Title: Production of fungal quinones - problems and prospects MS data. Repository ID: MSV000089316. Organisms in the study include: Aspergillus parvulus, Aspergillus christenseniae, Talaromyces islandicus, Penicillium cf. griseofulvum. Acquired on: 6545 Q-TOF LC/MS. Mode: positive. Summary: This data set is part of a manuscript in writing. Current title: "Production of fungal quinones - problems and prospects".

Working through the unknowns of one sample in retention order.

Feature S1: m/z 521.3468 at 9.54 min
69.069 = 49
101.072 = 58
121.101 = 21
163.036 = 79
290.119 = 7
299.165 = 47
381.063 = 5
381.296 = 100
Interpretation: By mass alone: 121.101 C9H13+, 69.069 C5H9+. No confident formula. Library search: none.

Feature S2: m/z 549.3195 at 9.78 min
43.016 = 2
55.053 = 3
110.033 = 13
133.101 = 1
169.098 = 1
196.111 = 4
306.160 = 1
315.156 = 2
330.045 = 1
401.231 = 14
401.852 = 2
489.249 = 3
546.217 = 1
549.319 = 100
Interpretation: By mass alone: 133.101 C10H13+, 55.053 C4H7+. No confident formula. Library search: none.

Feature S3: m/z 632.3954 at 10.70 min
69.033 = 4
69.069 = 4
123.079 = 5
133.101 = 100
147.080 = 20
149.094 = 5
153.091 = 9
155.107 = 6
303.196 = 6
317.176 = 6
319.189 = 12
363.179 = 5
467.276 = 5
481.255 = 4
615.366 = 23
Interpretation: Neutral losses: NH3 to 615.366. By mass alone: 155.107 C9H15O2+, 133.101 C10H13+. Ranked ion formulas (unconfirmed): C34H54N3O8+ (score 0.17, explains 100%); C39H54NO6+ (score 0.16, explains 93%). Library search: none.

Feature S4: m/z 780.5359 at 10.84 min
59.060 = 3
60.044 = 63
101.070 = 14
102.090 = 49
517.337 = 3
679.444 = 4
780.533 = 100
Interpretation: By mass alone: 101.070 C4H9N2O+, 60.044 C2H6NO+, 59.060 C2H7N2+. No confident formula. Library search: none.

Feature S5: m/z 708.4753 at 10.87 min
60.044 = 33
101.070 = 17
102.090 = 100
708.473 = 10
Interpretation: By mass alone: 101.070 C4H9N2O+, 60.044 C2H6NO+. No confident formula. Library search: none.
